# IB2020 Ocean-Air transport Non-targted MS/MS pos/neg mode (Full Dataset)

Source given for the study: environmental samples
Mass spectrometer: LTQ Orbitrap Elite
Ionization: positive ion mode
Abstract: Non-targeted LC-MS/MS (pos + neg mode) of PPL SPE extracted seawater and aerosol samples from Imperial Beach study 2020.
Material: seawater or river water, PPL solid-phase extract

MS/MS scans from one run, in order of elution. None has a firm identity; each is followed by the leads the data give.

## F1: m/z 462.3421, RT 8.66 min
462.341 (100) C24H48NO7+ precursor, 104.107 (48) C5H14NO+, 132.102 (14) C6H14NO2+, 105.110 (3), 86.096 (1)
Interpretation: [M+H]+ of C24H47NO7; a weak lead is LDGCC 14:0, CCCCCCCCCCCCCC(=O)OCC(O)COC(OCC[N+](C)(C)C)C(=O)[O-] or something close to it.
Candidates for C24H47NO7 [M+H]+, with the chance of each: LDGCC 14:0, CCCCCCCCCCCCCC(=O)OCC(O)COC(OCC[N+](C)(C)C)C(=O)[O-] 0.63; other 0.37

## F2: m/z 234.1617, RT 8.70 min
234.161 (100) C12H25ClNO+ precursor, 163.148 (21), 198.185 (19) C12H24NO+ loss of HCl, 181.158 (13), 83.085 (8) C6H11+, 97.101 (7) C7H13+
114.091 (6) C6H12NO+, 100.075 (4) C5H10NO+, 128.106 (4) C7H14NO+, 107.085 (4) C8H11+, 121.101 (4) C9H13+, 111.080 (3) C7H11O+
222.046 (3), 125.095 (3) C8H13O+
Interpretation: Tentative composition C12H25ClNO+.

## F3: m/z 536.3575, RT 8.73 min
536.356 (100) C30H50NO7+ precursor, 104.106 (75) C5H14NO+, 132.101 (24) C6H14NO2+, 336.261 (2), 86.096 (2)
Interpretation: Tentative composition C30H50NO7+. A better scan would help confirm this.

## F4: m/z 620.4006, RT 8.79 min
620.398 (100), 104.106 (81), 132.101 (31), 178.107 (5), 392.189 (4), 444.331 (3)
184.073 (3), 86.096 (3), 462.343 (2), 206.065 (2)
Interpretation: Fragments with one fitting formula: 132.101 C6H14NO2+, 104.106 C5H14NO+. No confident formula. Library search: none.

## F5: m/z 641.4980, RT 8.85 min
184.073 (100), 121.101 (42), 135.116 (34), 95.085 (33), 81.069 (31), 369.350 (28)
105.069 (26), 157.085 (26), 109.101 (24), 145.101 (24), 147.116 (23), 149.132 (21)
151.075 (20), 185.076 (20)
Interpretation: Fragments with one fitting formula: 157.085 C8H13O3+, 151.075 C9H11O2+, 149.132 C11H17+, 147.116 C11H15+, 145.101 C11H13+, 135.116 C10H15+, 121.101 C9H13+, 109.101 C8H13+, 105.069 C8H9+, 95.085 C7H11+, 81.069 C6H9+. No confident formula. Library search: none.

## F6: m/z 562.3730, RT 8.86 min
104.107 (100) C5H14NO+, 562.372 (58) C32H52NO7+ precursor, 132.102 (34) C6H14NO2+, 178.107 (9) C7H16NO4+, 105.110 (6), 86.096 (4)
133.105 (2)
Interpretation: [M+H]+ of C32H51NO7; a weak lead is LDGCC 22:6, CCC=CCC=CCC=CCC=CCC=CCC=CCCC(=O)OCC(O)COC(OCC[N+](C)(C)C)C(=O)[O-] or something close to it.
Candidates for C32H51NO7 [M+H]+, with the chance of each: LDGCC 22:6, CCC=CCC=CCC=CCC=CCC=CCC=CCCC(=O)OCC(O)COC(OCC[N+](C)(C)C)C(=O)[O-] 0.66; CCC=CCC=CCC=CCC=CCC=CCC=CCCC(=O)OC(CO)COC(OCC[N+](C)(C)C)C(=O)[O-] (in silico) 0.03; other 0.31

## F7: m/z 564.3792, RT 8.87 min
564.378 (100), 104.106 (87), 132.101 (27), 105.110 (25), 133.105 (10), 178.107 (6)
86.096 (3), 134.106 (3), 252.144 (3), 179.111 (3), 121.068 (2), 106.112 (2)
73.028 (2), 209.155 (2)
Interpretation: Fragments with one fitting formula: 132.101 C6H14NO2+, 104.106 C5H14NO+. No confident formula. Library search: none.

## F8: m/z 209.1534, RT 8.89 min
209.153 (100) C13H21O2+ precursor, 85.028 (1) C4H5O2+, 191.142 (1) C13H19O+ loss of H2O, 181.101 (1)
Interpretation: Likely formula C13H20O2 ([M+H]+, ion C13H21O2+).
Candidates for C13H20O2 [M+H]+, with the chance of each: 2-cyclohexyl-3,5-dimethyl-2,3-dihydropyran-4-one, CC1=COC(C2CCCCC2)C(C)C1=O 0.07; 1-(2,6,6-trimethylcyclohex-2-en-1-yl)butane-1,3-dione, CC(=O)CC(=O)C1C(C)=CCCC1(C)C 0.03; other 0.90

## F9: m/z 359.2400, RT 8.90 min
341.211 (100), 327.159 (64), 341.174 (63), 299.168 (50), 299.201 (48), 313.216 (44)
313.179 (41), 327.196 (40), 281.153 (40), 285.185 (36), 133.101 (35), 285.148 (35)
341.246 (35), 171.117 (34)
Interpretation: Fragments with one fitting formula: 133.101 C10H13+. No confident formula. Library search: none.

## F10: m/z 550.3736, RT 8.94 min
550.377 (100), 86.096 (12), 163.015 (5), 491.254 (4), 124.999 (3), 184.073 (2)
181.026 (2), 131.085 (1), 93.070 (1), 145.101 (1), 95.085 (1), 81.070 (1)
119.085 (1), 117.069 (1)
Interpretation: Fragments with one fitting formula: 145.101 C11H13+, 131.085 C10H11+, 119.085 C9H11+, 117.069 C9H9+, 95.085 C7H11+, 93.070 C7H9+, 86.096 C5H12N+, 81.070 C6H9+. No confident formula. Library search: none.

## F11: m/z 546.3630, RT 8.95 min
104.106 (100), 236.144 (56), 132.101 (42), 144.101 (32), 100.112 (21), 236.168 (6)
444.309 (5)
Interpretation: Fragments with one fitting formula: 144.101 C7H14NO2+, 132.101 C6H14NO2+, 104.106 C5H14NO+, 100.112 C6H14N+. No confident formula. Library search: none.

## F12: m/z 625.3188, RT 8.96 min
625.313 (100) C30H50NaO12+ precursor, 437.213 (41), 593.384 (36), 423.193 (18), 589.338 (17), 211.093 (13) C9H16NaO4+
225.109 (11) C10H18NaO4+, 451.227 (10) C22H36NaO8+, 366.271 (6), 189.112 (6) C9H17O4+, 197.078 (6) C8H14NaO4+, 220.272 (4)
110.967 (4) C2NaO4+, 245.114 (4) C13H18NaO3+
Interpretation: Tentative composition C30H50NaO12+.

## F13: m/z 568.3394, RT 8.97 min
184.073 (100) C5H15NO4P+, 235.107 (13), 84.973 (7), 181.780 (7), 198.224 (7), 125.874 (6)
119.084 (6) C9H11+
Interpretation: Tentatively the lipid LPC 22:6 (C30H50NO7P, [M+H]+).

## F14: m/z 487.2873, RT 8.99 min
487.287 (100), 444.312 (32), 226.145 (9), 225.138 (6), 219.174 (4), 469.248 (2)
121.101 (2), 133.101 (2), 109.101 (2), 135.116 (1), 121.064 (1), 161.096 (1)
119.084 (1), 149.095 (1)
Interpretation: Fragments with one fitting formula: 133.101 C10H13+, 121.101 C9H13+, 109.101 C8H13+. No confident formula. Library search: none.

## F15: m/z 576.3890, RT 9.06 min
576.388 (100) C33H54NO7+ precursor, 192.123 (10) C8H18NO4+, 104.107 (5) C5H14NO+, 385.273 (4) C25H37O3+, 248.149 (3) C11H22NO5+, 413.269 (1)
93.069 (1) C7H9+, 386.276 (1), 119.085 (1) C9H11+, 91.054 (1) C7H7+, 193.126 (1), 131.085 (1) C10H11+
79.054 (1) C6H7+, 81.070 (1) C6H9+
Interpretation: Tentative composition C33H54NO7+.

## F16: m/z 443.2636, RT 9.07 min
125.096 (100) C8H13O+, 203.127 (62) C10H19O4+, 97.101 (40) C7H13+, 153.090 (24) C9H13O2+, 135.080 (19) C9H11O+, 107.085 (18) C8H11+
157.122 (13) C9H17O2+, 83.085 (8) C6H11+, 171.101 (8) C9H15O3+, 143.106 (6) C8H15O2+, 93.069 (4), 109.101 (3)
189.112 (3), 81.069 (3)
Interpretation: Likely formula C23H38O8 ([M+H]+, ion C23H39O8+).

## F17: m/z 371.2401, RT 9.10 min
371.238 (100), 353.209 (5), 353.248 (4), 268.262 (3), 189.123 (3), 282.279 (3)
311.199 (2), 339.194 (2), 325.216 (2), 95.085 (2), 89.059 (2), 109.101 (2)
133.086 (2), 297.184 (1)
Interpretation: Fragments with one fitting formula: 133.086 C6H13O3+, 109.101 C8H13+, 95.085 C7H11+, 89.059 C4H9O2+. No confident formula. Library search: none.

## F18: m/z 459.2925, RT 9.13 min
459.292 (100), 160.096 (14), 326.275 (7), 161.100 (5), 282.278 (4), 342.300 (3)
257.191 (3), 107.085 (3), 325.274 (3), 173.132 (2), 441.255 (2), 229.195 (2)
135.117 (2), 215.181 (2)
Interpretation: Tentative composition C22H44NaO8+. A better scan would help confirm this.

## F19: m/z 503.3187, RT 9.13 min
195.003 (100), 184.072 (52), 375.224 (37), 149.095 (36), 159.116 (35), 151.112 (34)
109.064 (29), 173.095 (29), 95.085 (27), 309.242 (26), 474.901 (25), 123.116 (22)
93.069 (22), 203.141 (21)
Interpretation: Fragments with one fitting formula: 159.116 C12H15+, 151.112 C10H15O+, 149.095 C10H13O+, 123.116 C9H15+, 109.064 C7H9O+, 95.085 C7H11+, 93.069 C7H9+. No confident formula. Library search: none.

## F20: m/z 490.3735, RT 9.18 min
490.372 (100) C26H52NO7+ precursor, 104.107 (65) C5H14NO+, 132.101 (17) C6H14NO2+, 105.110 (5), 86.096 (2), 133.105 (2)
Interpretation: [M+H]+ of C26H51NO7; probably LDGCC 16:0, CCCCCCCCCCCCCCCC(=O)OCC(O)COC(OCC[N+](C)(C)C)C(=O)[O-] or a near isomer.
Candidates for C26H51NO7 [M+H]+, with the chance of each: LDGCC 16:0, CCCCCCCCCCCCCCCC(=O)OCC(O)COC(OCC[N+](C)(C)C)C(=O)[O-] 0.84; other 0.16

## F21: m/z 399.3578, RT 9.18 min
296.294 (100) C19H38NO+, 167.033 (12), 257.080 (11), 271.095 (6), 127.118 (4), 173.058 (4)
103.936 (3), 313.352 (3), 103.088 (2), 120.044 (2), 118.086 (2), 88.045 (2)
65.925 (2)
Interpretation: [M+H]+ of C23H46N2O3; probably pendecamaine, CCCCCCCCCCCCCCCC(=O)NCCC[N+](C)(C)CC(=O)[O-] or a near isomer.
Candidates for C23H46N2O3 [M+H]+, with the chance of each: pendecamaine, CCCCCCCCCCCCCCCC(=O)NCCC[N+](C)(C)CC(=O)[O-] 0.79; other 0.21

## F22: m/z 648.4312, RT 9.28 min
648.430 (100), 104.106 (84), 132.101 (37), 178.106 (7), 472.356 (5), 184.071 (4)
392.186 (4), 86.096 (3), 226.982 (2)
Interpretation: Fragments with one fitting formula: 132.101 C6H14NO2+, 104.106 C5H14NO+. No confident formula. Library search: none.

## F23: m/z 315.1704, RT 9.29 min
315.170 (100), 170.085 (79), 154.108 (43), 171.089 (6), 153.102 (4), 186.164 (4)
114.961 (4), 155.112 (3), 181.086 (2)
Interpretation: Fragments with one fitting formula: 154.108 C6H12N5+, 153.102 C8H13N2O+. No confident formula. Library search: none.

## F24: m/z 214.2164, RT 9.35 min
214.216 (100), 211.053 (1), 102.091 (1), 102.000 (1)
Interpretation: Composition C13H28NO+; not identified further. A better scan would help confirm this.

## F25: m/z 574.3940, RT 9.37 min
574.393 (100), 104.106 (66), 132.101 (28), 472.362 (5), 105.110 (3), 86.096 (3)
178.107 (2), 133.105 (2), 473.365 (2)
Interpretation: Formula candidates: C30H56NO9+ 0.82. If C30H56NO9+: fragment formulas: 472.362 C26H50NO6+, 132.101 C6H14NO2+, 104.106 C5H14NO+, 86.096 C5H12N+. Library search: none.

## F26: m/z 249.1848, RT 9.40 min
249.184 (100) C16H25O2+ precursor, 193.122 (33) C12H17O2+ loss of C4H8, 137.059 (1)
Interpretation: Likely formula C16H24O2 ([M+H]+, ion C16H25O2+).
Candidates for C16H24O2 [M+H]+, with the chance of each: 3',5'-Bis(tert-butyl)-4'-hydroxyacetophenone, CC(=O)c1cc(C(C)(C)C)c(O)c(C(C)(C)C)c1 0.33; other 0.67

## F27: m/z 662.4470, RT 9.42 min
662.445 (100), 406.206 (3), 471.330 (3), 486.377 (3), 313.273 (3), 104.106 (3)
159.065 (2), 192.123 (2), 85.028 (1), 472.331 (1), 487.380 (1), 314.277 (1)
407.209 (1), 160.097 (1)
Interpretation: Fragments with one fitting formula: 159.065 C7H11O4+, 104.106 C5H14NO+, 85.028 C4H5O2+. No confident formula. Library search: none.

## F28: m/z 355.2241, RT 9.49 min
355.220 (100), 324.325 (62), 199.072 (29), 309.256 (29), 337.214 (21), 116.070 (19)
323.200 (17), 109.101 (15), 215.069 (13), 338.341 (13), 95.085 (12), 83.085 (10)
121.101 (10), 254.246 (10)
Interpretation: Fragments with one fitting formula: 121.101 C9H13+, 116.070 C5H10NO2+, 109.101 C8H13+, 95.085 C7H11+, 83.085 C6H11+. No confident formula. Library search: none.

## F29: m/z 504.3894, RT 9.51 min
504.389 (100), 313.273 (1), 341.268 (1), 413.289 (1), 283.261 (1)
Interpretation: Tentative composition C27H54NO7+. A better scan would help confirm this.
